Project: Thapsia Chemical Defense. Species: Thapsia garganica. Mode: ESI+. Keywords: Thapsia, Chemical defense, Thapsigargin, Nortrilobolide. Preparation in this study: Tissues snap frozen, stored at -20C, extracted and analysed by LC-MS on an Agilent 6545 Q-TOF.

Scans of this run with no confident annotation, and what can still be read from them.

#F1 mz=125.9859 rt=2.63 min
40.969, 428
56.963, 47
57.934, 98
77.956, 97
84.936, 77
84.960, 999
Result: Likely inorganic or metal-containing ion. This scan alone may not settle the call.

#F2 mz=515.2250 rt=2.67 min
83.008, 35
111.041, 565 C4H8NaO2+
112.043, 65
142.075, 86
157.100, 547 C12H13+
179.083, 226
199.045, 85 C5H11O8+
245.116, 21
249.089, 999
249.169, 21
249.267, 25
267.136, 27
355.144, 65
415.175, 100
Result: Ion C26H36NaO9+, likely [M+Na]+ of C26H36O9; structure open. This ion alone may not settle the call.

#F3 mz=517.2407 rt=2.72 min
83.010, 136
111.005, 58
111.041, 434
157.100, 114 C12H13+
179.083, 462
239.105, 49 C16H15O2+
249.089, 482 C17H13O2+
267.099, 119
267.135, 112
327.157, 999 C20H23O4+
328.160, 56
355.153, 102 C21H23O5+
415.173, 69 C23H27O7+
517.240, 94 C28H37O9+ precursor
Result: Ion formula probably C28H37O9+. This scan alone may not settle the call.

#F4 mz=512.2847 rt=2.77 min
43.018, 93 C2H3O+
133.101, 361 C10H13+
141.070, 85 C11H9+
142.078, 198 C11H10+•
143.082, 68
145.101, 73 C11H13+
156.092, 306 C12H12+•
157.100, 999 C12H13+
171.116, 611 C13H15+
181.101, 157 C14H13+
199.112, 138 C14H15O+
217.120, 79 C14H17O2+
227.108, 122 C15H15O2+
245.117, 74 C15H17O3+
Result: Ion C26H42NO9+, likely [M+NH4]+ of C26H38O9; structure open.

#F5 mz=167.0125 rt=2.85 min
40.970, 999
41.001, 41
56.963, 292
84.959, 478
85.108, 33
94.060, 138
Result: Likely inorganic or metal-containing ion.

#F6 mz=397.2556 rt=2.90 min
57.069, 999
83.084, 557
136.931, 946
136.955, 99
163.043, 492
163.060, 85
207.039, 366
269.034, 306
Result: Ion formula probably C22H37O6+. This scan alone may not settle the call. Much of the strong signal is not assigned to this ion.

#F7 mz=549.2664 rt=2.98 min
111.041, 452 C4H8NaO2+
157.101, 237 C12H13+
249.089, 258
256.034, 68
281.113, 132 C16H18NaO3+
386.840, 66
387.178, 999 C20H28NaO6+
388.184, 67
393.133, 67
489.247, 50
508.984, 174
533.671, 54
546.491, 69
549.265, 491 C27H42NaO10+ precursor
Result: Ion formula probably C27H42NaO10+. This scan alone may not settle the call.

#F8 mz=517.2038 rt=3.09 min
83.049, 116 C5H7O+
181.084, 331 C8H14NaO3+
181.170, 18
215.067, 64 C11H12NaO3+
249.088, 54
267.162, 74
291.124, 109
291.339, 12
291.918, 13
337.948, 14
417.152, 56
417.806, 22
425.821, 36
517.203, 999 C25H34NaO10+ precursor
Result: Ion C25H34NaO10+, likely [M+Na]+ of C25H34O10; structure open.
Ranked candidates for C25H34O10 [M+Na]+: CC=C(C)C(=O)OC(c1cc(OC)c2c(c1)OCO2)C(C)OC(=O)C(C)(O)C(C)OC(=O)CCC 0.48 | CC=C(C)C(=O)OC(c1cc(OC)c2c(c1)OCO2)C(C)OC(=O)C(O)C(C)OC(=O)CC(C)C 0.09 | COc1cc(C(OC(=O)C=C(C)C)C(C)OC(=O)C(O)C(C)OC(=O)CC(C)C)cc2c1OCO2 0.03 | not listed 0.40

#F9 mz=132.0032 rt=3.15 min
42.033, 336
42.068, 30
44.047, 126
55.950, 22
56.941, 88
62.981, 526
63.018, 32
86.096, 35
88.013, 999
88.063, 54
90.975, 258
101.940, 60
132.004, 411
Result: Reads as salt cluster ion (C3H4NO2Na2+). This scan alone may not settle the call.

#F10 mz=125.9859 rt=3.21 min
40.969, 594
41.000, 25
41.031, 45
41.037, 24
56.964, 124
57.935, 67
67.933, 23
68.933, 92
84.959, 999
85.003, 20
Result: Likely inorganic or metal-containing ion.

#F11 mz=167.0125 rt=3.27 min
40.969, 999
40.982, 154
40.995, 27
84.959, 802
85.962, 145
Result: Likely inorganic or metal-containing ion.

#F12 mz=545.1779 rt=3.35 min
55.052, 98
83.049, 999 C5H7O+
139.073, 511
139.119, 44
157.103, 107
173.114, 156
209.055, 226
245.009, 68
249.083, 167
291.122, 311 C16H19O5+
295.151, 113 C16H23O5+
445.124, 150 C21H26KO8+
446.233, 126
545.175, 199 C26H34KO10+ precursor
Result: Ion C26H34KO10+, likely [M+K]+ of C26H34O10; structure open. This ion alone may not settle the call.

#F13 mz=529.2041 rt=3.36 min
55.054, 62 C4H7+
83.049, 516 C5H7O+
171.101, 46 C9H15O3+
193.083, 999 C9H14NaO3+
193.154, 32
194.086, 36
239.088, 27
291.122, 109 C16H19O5+
313.103, 23
429.153, 237
529.202, 87 C26H34NaO10+ precursor
Result: [M+Na]+ of C26H34O10, probably Neohelmanthicin A, CC=C(C)C(=O)OC(c1cc(OC)c2c(c1)OCO2)C(C)OC(=O)C(C)(O)C(C)OC(=O)C(C)=CC. Class: Benzodioxoles.
Ranked candidates for C26H34O10 [M+Na]+: Neohelmanthicin A, CC=C(C)C(=O)OC(c1cc(OC)c2c(c1)OCO2)C(C)OC(=O)C(C)(O)C(C)OC(=O)C(C)=CC 0.73 | CC=C(C)C(=O)OC(c1cc(OC)c2c(c1)OCO2)C(C)OC(=O)C(C)(OC(=O)C(C)=CC)C(C)O 0.03 | not listed 0.24

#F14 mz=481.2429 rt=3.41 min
57.069, 67 C4H9+
127.111, 239 C8H15O+
147.080, 71 C10H11O+
161.095, 82 C11H13O+
189.092, 67
231.101, 136 C14H15O3+
233.080, 130 C13H13O4+
241.085, 93 C15H13O3+
249.111, 112 C14H17O4+
259.096, 244 C15H15O4+
277.107, 999 C15H17O5+
295.118, 92 C15H19O6+
377.195, 530 C21H29O6+
421.220, 417 C23H33O7+
Result: Ion formula probably C25H37O9+.

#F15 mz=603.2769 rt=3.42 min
43.017, 467 C2H3O+
57.070, 470 C4H9+
125.060, 245 C7H9O2+
143.084, 374 C11H11+
145.102, 249 C11H13+
147.080, 348 C10H11O+
149.095, 212 C10H13O+
161.096, 611 C11H13O+
189.090, 999 C12H13O2+
205.086, 265 C12H13O3+
207.101, 216 C12H15O3+
215.106, 226 C14H15O2+
231.101, 442 C14H15O3+
277.105, 190
Result: Tentatively CC=C(C)C(=O)OC1C(C)=C2C(C1OC(=O)CCCCCCC)C(C)(OC(C)=O)CC(O)C1(O)C2OC(=O)C1(C)O or a related isomer (C30H44O11, [M+Na]+).
Ranked candidates for C30H44O11 [M+Na]+: CC=C(C)C(=O)OC1C(C)=C2C(C1OC(=O)CCCCCCC)C(C)(OC(C)=O)CC(O)C1(O)C2OC(=O)C1(C)O 0.43 | CC=C(C)C(=O)OC1C(C)=C2C(C1OC(=O)CCCCCCC)C(C)(OC(C)=O)CC1OC(=O)C(C)(O)C1(O)C2O 0.08 | not listed 0.49

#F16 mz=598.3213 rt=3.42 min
161.096, 191 C11H13O+
186.221, 44 C12H28N+
189.090, 66 C12H13O2+
233.081, 58 C13H13O4+
249.114, 60
259.096, 169 C15H15O4+
271.132, 45 C17H19O3+
277.106, 370 C15H17O5+
295.116, 110 C15H19O6+
377.160, 122 C20H25O7+
377.194, 116 C21H29O6+
421.222, 999 C23H33O7+
481.243, 254 C25H37O9+
521.268, 78
Result: [M+NH4]+ of C30H44O11; best candidate, uncertain: CC=C(C)C(=O)OC1C(C)=C2C(C1OC(=O)CCCCCCC)C(C)(OC(C)=O)CC(O)C1(O)C2OC(=O)C1(C)O. Class: Carboxylic acids and derivatives.
Ranked candidates for C30H44O11 [M+NH4]+: CC=C(C)C(=O)OC1C(C)=C2C(C1OC(=O)CCCCCCC)C(C)(OC(C)=O)CC(O)C1(O)C2OC(=O)C1(C)O 0.52 | CC=C(C)C(=O)OC1C(C)=C2C(C1OC(=O)CCCCCCC)C(C)(OC(C)=O)CC1OC(=O)C(C)(O)C1(O)C2O 0.16 | not listed 0.32

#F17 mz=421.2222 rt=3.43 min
57.069, 308 C4H9+
127.110, 286
159.078, 211
161.096, 366 C11H13O+
187.075, 223 C12H11O2+
189.088, 193
205.086, 310 C12H13O3+
213.091, 329 C14H13O2+
215.108, 888
233.080, 213 C13H13O4+
259.097, 441 C15H15O4+
277.105, 999 C15H17O5+
377.195, 191 C21H29O6+
403.210, 245 C23H31O6+
Result: Ion formula probably C23H33O7+. Possibly formed in the source.

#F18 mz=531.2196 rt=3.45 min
57.067, 45
83.049, 911 C5H7O+
139.036, 150 C5H8NaO3+
174.130, 110
195.099, 999 C9H16NaO3+
195.990, 49
215.067, 175 C11H12NaO3+
291.120, 730
384.821, 54
391.173, 195
391.240, 67
431.165, 235 C21H28NaO8+
431.925, 69
531.214, 98 C26H36NaO10+ precursor
Result: Tentatively CC=C(C)C(=O)OC(c1cc(OC)c2c(c1)OCO2)C(C)OC(=O)C(C)(O)C(C)OC(=O)CC(C)C or a related isomer (C26H36O10, [M+Na]+). Class: Benzodioxoles.
Ranked candidates for C26H36O10 [M+Na]+: CC=C(C)C(=O)OC(c1cc(OC)c2c(c1)OCO2)C(C)OC(=O)C(C)(O)C(C)OC(=O)CC(C)C 0.37 | CC=C(C)C(=O)OC(c1cc(OC)c2c(c1)OCO2)C(C)OC(=O)C(C)(O)C(C)OC(=O)C(C)CC 0.26 | COc1cc(C(OC(=O)C=C(C)C)C(C)OC(=O)C(C)(O)C(C)OC(=O)CC(C)C)cc2c1OCO2 0.07 | not listed 0.30

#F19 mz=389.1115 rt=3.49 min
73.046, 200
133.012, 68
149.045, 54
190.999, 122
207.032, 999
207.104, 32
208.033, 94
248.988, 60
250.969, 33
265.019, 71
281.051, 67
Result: Likely siloxane background ion.

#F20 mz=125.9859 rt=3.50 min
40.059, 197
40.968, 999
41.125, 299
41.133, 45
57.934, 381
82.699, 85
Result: Likely inorganic or metal-containing ion. This scan alone may not settle the call.

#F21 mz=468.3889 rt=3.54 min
45.033, 317 C2H5O+
69.031, 58
71.084, 117 C5H11+
89.059, 999
133.085, 423
139.013, 43
177.113, 90
192.938, 62
195.121, 142 C8H19O5+
239.146, 78
283.175, 430 C12H27O7+
283.246, 22
317.174, 63
465.915, 26
Result: Ion C24H54NO7+, likely [M+NH4]+ of C24H50O7; structure open. Class: Organooxygen compounds. This scan alone may not settle the call.
Ranked candidates for C24H50O7 [M+NH4]+: Hexaethylene glycol monododecyl ether, CCCCCCCCCCCCOCCOCCOCCOCCOCCOCCO 0.41 | CCCCCCCCCCC(C)OCCOCCOCCOCCOCCOCCO (in silico) 0.04 | CCCCCCCC(CCCC)OCCOCCOCCOCCOCCOCCO 0.03 | not listed 0.52

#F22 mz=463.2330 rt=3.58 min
43.017, 999 C2H3O+
43.053, 800 C3H7+
71.085, 390 C5H11+
125.058, 417 C7H9O2+
141.068, 590 C11H9+
143.085, 802 C11H11+
145.064, 533 C10H9O+
147.080, 277 C10H11O+
157.100, 302 C12H13+
171.079, 283
172.085, 370
187.074, 426 C12H11O2+
189.088, 291
251.089, 276 C13H15O5+
Result: Ion formula probably C25H35O8+. This scan alone may not settle the call.

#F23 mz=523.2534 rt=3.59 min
43.017, 304 C2H3O+
43.053, 448 C3H7+
99.080, 424 C6H11O+
143.085, 692 C11H11+
145.101, 291 C11H13+
160.087, 310 C11H12O+•
161.097, 287
189.091, 999 C12H13O2+
199.072, 285
217.085, 426 C13H13O3+
231.101, 790 C14H15O3+
251.090, 397 C13H15O5+
277.105, 779 C15H17O5+
347.149, 254 C19H23O6+
Result: Ion formula probably C27H39O10+.

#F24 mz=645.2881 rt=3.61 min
83.048, 324 C3H8NaO+
143.084, 376 C11H11+
171.080, 914 C12H11O+
179.105, 491 C9H16NaO2+
189.090, 999 C12H13O2+
190.092, 350
195.074, 307
211.073, 461 C12H12NaO2+
213.091, 610 C14H13O2+
251.090, 338
253.081, 484 C14H14NaO3+
259.094, 324
277.108, 379 C15H17O5+
310.150, 471
Result: Tentatively thapsigargicin, CC=C(C)C(=O)OC1C(C)=C2C(C1OC(=O)CCCCC)C(C)(OC(C)=O)CC(OC(=O)CCC)C1(O)C2OC(=O)C1(C)O or a related isomer (C32H46O12, [M+Na]+). Class: Carboxylic acids and derivatives. This ion alone may not settle the call.

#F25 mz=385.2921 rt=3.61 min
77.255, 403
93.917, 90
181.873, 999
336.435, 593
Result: Composition C20H42NaO5+; not identified further. This ion alone may not settle the call. Much of the strong signal is not assigned to this ion.

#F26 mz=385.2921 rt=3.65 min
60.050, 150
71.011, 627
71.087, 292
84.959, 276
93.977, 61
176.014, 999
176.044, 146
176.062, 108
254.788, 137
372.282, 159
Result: Composition C20H42NaO5+; not identified further. This ion alone may not settle the call. Much of the strong signal is not assigned to this ion.

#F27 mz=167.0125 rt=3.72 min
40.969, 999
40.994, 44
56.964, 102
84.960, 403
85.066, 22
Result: Likely inorganic or metal-containing ion.

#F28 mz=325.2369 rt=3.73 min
57.069, 528 C4H9+
67.053, 735 C5H7+
69.068, 302
71.086, 447 C5H11+
91.053, 340
93.069, 416 C7H9+
97.100, 954 C7H13+
109.100, 865 C8H13+
111.080, 349 C7H11O+
121.100, 310 C9H13+
149.132, 281 C11H17+
205.193, 344 C15H25+
269.212, 294 C16H29O3+
325.237, 999 C19H33O4+ precursor
Result: Ion C19H33O4+, likely [M+H]+ of C19H32O4; structure open. This scan alone may not settle the call.

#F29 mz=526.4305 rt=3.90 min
89.060, 44
133.084, 45
177.111, 56
205.143, 20
239.149, 48 C10H23O6+
267.198, 29
283.177, 67
327.201, 853 C14H31O8+
327.289, 22
327.793, 28
328.200, 34
509.403, 242 C27H57O8+
510.408, 33
526.432, 999 C27H60NO8+ precursor
Result: Ion C27H60NO8+, likely [M+NH4]+ of C27H56O8; structure open. Class: Organooxygen compounds.
